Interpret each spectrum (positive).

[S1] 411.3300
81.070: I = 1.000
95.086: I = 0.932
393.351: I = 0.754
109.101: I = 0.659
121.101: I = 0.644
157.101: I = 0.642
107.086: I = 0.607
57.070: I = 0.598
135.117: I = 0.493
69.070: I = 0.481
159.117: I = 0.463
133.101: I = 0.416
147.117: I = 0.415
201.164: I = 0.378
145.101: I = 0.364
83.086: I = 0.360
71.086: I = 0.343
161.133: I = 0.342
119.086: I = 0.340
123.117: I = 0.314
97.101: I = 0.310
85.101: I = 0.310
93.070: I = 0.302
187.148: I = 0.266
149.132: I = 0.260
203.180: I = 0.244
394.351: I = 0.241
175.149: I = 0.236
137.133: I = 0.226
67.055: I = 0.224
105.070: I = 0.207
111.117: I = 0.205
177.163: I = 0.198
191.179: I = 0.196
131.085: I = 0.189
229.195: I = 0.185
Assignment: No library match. No confident formula. Small ions: 161.133 C12H17+, 159.117 C12H15+, 157.101 C12H13+, 149.132 C11H17+, 147.117 C11H15+, 145.101 C11H13+, 137.133 C10H17+, 135.117 C10H15+, 133.101 C10H13+, 131.085 C10H11+, 123.117 C9H15+, 121.101 C9H13+, 119.086 C9H11+, 111.117 C8H15+, 109.101 C8H13+, 107.086 C8H11+, 105.070 C8H9+, 97.101 C7H13+, 95.086 C7H11+, 93.070 C7H9+, 85.101 C6H13+, 83.086 C6H11+, 81.070 C6H9+, 71.086 C5H11+, 69.070 C5H9+, 67.055 C5H7+, 57.070 C4H9+. RT = 5.3 min

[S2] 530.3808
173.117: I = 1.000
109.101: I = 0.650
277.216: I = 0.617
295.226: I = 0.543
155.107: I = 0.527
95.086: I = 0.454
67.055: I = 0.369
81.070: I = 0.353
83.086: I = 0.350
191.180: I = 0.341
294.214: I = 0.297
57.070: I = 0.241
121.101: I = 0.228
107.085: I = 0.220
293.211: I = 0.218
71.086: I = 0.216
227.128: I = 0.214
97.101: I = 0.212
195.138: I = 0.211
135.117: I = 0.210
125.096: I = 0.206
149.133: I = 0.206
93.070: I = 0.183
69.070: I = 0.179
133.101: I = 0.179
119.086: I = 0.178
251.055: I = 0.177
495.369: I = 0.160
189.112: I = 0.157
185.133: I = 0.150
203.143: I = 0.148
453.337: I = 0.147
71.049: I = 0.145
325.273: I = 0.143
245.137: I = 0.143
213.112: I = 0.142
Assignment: C32H52NO5+; most likely C32H48O5 as [M+NH4]+. No structure assigned. This scan alone may not settle the call. Estimated probability 0.81. RT = 5.3 min.
Assigned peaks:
  m/z 57.070 C4H9+
  m/z 67.055 C5H7+
  m/z 69.070 C5H9+
  m/z 71.049 C4H7O+
  m/z 71.086 C5H11+
  m/z 81.070 C6H9+
  m/z 83.086 C6H11+
  m/z 93.070 C7H9+
  m/z 95.086 C7H11+
  m/z 97.101 C7H13+
  m/z 107.085 C8H11+
  m/z 109.101 C8H13+
  m/z 119.086 C9H11+
  m/z 121.101 C9H13+
  m/z 125.096 C8H13O+
  m/z 133.101 C10H13+
  m/z 135.117 C10H15+
  m/z 149.133 C11H17+
  m/z 155.107 C9H15O2+
  m/z 173.117 C9H17O3+
  m/z 185.133 C14H17+
  m/z 189.112 C9H17O4+
  m/z 191.180 C14H23+
  m/z 195.138 C12H19O2+
  m/z 203.143 C14H19O+
  m/z 213.112 C11H17O4+
  m/z 227.128 C12H19O4+
  m/z 245.137 C12H21O5+
  m/z 277.216 C18H29O2+
  m/z 293.211 C18H29O3+
  m/z 295.226 C18H31O3+
  m/z 325.273 C20H37O3+
  m/z 453.337 C30H45O3+
  m/z 495.369 C32H49NO3+•

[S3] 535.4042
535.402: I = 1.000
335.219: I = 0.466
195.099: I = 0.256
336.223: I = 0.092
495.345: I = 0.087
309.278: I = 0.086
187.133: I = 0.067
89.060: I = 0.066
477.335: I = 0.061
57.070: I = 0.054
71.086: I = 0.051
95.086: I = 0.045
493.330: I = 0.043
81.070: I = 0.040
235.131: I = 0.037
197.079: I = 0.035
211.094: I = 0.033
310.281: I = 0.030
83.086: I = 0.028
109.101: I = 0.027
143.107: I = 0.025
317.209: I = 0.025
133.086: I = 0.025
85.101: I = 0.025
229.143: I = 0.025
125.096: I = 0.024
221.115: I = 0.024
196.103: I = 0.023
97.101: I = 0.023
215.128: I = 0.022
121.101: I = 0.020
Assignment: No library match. No confident formula. Small ions: 125.096 C8H13O+, 109.101 C8H13+, 95.086 C7H11+, 89.060 C4H9O2+, 85.101 C6H13+, 83.086 C6H11+, 81.070 C6H9+, 71.086 C5H11+, 57.070 C4H9+. RT = 5.3 min

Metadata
Sample origin: Homo sapiens
Mass spectrometer: Q Exactive
Extract: ethanol-water (9:1)
Time: day 7
Method: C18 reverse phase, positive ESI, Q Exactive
Material: oral cavity swab
Tags: SEED, untargeted metabolomics, fecal
